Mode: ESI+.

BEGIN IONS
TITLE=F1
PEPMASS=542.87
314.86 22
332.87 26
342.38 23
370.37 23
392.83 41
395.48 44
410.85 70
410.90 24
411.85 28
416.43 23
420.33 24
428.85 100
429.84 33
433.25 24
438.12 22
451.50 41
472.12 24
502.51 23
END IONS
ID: Reads as inorganic or metal-containing ion. Observed at 1.1 min.

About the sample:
Listed for the study as a whole: Acropora yongei, Pocillopora damicornis, Bryopsis, Halimeda
Instrument: maXis
Study design: Laboratory experiment in which the coral Acropora yongei was placed in direct and indirect interaction with two algae species, another coral species, and cold temperature. The design tests how these interactions alter coral and algal metabolite profiles.
Method: maXis instrument
Data set: coral-algae laboratory interaction experiments
